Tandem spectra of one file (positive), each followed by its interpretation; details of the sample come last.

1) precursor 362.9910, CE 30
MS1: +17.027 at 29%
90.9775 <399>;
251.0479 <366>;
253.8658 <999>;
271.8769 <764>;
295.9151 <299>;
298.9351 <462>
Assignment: Reads as inorganic or metal-containing ion. Observed at 2722 s.

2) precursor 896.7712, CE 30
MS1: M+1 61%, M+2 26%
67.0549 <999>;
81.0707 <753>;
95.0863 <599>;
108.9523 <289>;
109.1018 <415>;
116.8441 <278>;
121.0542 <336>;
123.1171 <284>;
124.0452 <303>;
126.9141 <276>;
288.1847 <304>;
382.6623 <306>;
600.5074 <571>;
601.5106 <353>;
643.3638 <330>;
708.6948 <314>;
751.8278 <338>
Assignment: Tentative composition C57H102NO6+. A better scan would help confirm this. Observed at 2739 s.

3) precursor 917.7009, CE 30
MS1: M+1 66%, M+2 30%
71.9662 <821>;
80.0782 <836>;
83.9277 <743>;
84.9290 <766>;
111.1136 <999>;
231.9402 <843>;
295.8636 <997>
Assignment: Tentative composition C57H98KO6+. This ion alone may not settle the call. Some main peaks are unassigned, so the spectrum may be mixed. Observed at 2743 s.

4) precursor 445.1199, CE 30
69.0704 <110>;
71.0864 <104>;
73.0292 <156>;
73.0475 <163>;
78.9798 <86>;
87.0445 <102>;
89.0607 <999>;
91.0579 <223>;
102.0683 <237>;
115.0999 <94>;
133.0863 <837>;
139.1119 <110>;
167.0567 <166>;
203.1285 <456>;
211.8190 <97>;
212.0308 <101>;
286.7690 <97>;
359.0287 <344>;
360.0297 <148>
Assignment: Reads as magnesium adduct ion (MgC18H21N4O8+). The spectrum may be mixed. Observed at 2756 s.

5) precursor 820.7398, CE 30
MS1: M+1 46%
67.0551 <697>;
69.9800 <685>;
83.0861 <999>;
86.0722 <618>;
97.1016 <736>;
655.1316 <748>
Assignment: Ion C51H98NO6+, likely [M+NH4]+ of C51H94O6; structure open. Likely class: Glycerolipids. A better scan would help confirm this. Observed at 2766 s.
Assigned peaks: m/z 97.1016 C7H13+ | m/z 83.0861 C6H11+ | m/z 67.0551 C5H7+

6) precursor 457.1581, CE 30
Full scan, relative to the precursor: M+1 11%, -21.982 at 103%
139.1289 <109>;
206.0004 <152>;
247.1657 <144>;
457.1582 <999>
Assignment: The ion is C21H26N2NaO8+. This ion alone may not settle the call. Observed at 2795 s.

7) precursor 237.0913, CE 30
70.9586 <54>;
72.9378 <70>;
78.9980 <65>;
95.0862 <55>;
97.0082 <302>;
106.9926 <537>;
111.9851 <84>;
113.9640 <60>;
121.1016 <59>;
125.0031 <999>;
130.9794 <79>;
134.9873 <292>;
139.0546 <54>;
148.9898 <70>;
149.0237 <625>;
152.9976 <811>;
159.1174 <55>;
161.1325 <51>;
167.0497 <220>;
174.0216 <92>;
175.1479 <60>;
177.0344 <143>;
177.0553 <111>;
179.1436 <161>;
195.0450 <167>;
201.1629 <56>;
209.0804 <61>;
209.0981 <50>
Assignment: Formula: undetermined. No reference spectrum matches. The spectrum may be mixed. Observed at 2796 s.

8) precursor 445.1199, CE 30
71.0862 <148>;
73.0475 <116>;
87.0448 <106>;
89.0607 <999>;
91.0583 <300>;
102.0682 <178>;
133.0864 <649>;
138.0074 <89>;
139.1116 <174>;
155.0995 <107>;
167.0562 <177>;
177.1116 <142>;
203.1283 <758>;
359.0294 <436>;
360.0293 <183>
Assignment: Reads as magnesium adduct ion (MgC18H21N4O8+). The spectrum may be mixed. Observed at 2800 s.

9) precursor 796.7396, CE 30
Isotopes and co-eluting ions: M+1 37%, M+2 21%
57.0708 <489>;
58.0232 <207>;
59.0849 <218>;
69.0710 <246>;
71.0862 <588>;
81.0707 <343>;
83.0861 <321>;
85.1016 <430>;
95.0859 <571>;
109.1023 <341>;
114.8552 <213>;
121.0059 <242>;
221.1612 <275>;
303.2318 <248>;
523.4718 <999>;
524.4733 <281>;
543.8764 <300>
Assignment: The ion is C49H98NO6+. Likely class: Glycerolipids. Observed at 2811 s.
Assigned peaks: m/z 303.2318 C20H31O2+ | m/z 109.1023 C8H13+ | m/z 95.0859 C7H11+ | m/z 85.1016 C6H13+ | m/z 83.0861 C6H11+ | m/z 81.0707 C6H9+ | m/z 71.0862 C5H11+ | m/z 69.0710 C5H9+ | m/z 59.0849 C4H11+ | m/z 57.0708 C4H9+

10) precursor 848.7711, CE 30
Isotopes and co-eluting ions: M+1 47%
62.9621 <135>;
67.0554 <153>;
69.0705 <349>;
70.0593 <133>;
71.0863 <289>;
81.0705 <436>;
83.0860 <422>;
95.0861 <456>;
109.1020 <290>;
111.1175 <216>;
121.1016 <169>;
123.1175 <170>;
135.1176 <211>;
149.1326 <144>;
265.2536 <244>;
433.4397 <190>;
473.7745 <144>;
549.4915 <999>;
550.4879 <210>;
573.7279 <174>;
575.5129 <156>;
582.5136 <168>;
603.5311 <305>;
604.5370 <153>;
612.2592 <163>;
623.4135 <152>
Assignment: The ion is C53H102NO6+. Likely class: Glycerolipids. Observed at 2816 s.
Assigned peaks: m/z 265.2536 C18H33O+ | m/z 149.1326 C11H17+ | m/z 135.1176 C10H15+ | m/z 123.1175 C9H15+ | m/z 121.1016 C9H13+ | m/z 111.1175 C8H15+ | m/z 109.1020 C8H13+ | m/z 95.0861 C7H11+ | m/z 83.0860 C6H11+ | m/z 81.0705 C6H9+ | m/z 71.0863 C5H11+ | m/z 69.0705 C5H9+ | m/z 67.0554 C5H7+

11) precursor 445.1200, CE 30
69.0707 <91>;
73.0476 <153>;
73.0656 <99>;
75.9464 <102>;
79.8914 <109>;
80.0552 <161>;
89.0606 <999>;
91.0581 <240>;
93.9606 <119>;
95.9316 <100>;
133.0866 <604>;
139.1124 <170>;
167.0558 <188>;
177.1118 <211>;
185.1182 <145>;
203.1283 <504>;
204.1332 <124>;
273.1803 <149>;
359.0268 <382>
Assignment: Reads as magnesium adduct ion (MgC18H21N4O8+). The spectrum may be mixed. Observed at 2840 s.

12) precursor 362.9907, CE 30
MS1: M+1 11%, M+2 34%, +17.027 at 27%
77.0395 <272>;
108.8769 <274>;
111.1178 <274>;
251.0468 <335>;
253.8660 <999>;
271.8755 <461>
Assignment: Reads as inorganic or metal-containing ion. Observed at 2840 s.

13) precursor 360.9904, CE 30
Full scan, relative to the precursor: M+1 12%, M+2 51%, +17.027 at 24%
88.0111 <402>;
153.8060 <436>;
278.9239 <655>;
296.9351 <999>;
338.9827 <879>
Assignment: Reads as inorganic or metal-containing ion. Observed at 2858 s.

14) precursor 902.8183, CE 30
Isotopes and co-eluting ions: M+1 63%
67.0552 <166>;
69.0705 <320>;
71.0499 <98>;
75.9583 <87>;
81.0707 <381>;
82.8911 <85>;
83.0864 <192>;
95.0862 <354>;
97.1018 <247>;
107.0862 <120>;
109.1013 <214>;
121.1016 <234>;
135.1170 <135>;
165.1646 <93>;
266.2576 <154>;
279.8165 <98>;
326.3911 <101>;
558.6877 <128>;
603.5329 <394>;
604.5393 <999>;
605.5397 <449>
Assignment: The ion is C57H108NO6+. Likely class: Glycerolipids. Observed at 2874 s.
Assigned peaks: m/z 165.1646 C12H21+ | m/z 135.1170 C10H15+ | m/z 121.1016 C9H13+ | m/z 109.1013 C8H13+ | m/z 107.0862 C8H11+ | m/z 97.1018 C7H13+ | m/z 95.0862 C7H11+ | m/z 83.0864 C6H11+ | m/z 81.0707 C6H9+ | m/z 71.0499 C4H7O+ | m/z 69.0705 C5H9+ | m/z 67.0552 C5H7+

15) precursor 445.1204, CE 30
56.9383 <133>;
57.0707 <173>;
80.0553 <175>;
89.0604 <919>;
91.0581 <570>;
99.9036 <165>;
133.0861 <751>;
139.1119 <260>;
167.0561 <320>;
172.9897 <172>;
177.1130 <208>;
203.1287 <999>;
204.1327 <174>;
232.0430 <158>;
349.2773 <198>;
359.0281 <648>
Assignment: Reads as magnesium adduct ion (MgC18H21N4O8+). The spectrum may be mixed. Observed at 2916 s.

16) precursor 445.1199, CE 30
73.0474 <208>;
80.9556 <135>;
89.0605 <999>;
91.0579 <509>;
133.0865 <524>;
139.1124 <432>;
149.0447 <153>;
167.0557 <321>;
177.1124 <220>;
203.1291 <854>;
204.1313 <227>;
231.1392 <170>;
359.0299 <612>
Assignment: Reads as magnesium adduct ion (MgC18H21N4O8+). The spectrum may be mixed. Observed at 2943 s.

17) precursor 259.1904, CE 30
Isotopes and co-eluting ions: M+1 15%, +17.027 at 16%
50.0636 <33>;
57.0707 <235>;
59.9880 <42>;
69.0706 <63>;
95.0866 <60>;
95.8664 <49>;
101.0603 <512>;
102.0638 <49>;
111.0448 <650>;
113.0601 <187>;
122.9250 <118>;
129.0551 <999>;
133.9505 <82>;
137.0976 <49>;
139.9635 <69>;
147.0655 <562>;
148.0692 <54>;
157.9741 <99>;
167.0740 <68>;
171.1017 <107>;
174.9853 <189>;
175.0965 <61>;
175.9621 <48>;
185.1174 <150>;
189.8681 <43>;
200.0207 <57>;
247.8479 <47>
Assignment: [M+H]+ of C14H26O4; best candidate, uncertain: dibutyladipate, CCCCOC(=O)CCCCC(=O)OCCCC. Likely class: Fatty Acyls. Observed at 2956 s.
Assigned peaks: m/z 185.1174 C10H17O3+ (loss of C4H10O) | m/z 175.0965 C8H15O4+ (loss of C6H12) | m/z 171.1017 C9H15O3+ (loss of C5H12O) | m/z 147.0655 C6H11O4+ | m/z 129.0551 C6H9O3+ | m/z 113.0601 C6H9O2+ | m/z 111.0448 C6H7O2+ | m/z 101.0603 C5H9O2+ | m/z 95.0866 C7H11+ | m/z 69.0706 C5H9+ | m/z 57.0707 C4H9+
Candidates for C14H26O4 [M+H]+, with the chance of each: dibutyladipate, CCCCOC(=O)CCCCC(=O)OCCCC, p=54% | Diisobutyl adipate, CC(C)COC(=O)CCCCC(=O)OCC(C)C, p=19% | none of these, p=27%

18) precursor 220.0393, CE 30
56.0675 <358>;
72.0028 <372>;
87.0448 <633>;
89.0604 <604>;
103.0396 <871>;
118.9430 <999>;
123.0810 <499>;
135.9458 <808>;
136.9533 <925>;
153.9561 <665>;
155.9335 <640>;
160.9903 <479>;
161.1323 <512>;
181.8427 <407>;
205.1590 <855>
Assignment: Reads as iron adduct ion (FeC7H16O4+). Observed at 2977 s.

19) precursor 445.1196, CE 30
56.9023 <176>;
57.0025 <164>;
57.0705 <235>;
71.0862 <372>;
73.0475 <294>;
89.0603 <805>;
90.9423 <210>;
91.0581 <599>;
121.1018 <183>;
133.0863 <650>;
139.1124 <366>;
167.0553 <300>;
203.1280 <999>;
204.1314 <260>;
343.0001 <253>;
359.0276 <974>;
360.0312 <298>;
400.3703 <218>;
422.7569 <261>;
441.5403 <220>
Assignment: Reads as magnesium adduct ion (MgC18H21N4O8+). The spectrum may be mixed. Observed at 3009 s.

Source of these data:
Species named by the depositors: Reticulitermes speratus
Mass spectrometer: Q Exactive
Sample: organism: Reticulitermes speratus; sex: male; isolate: PKMC_MT548; tissue: Primary king midgut content
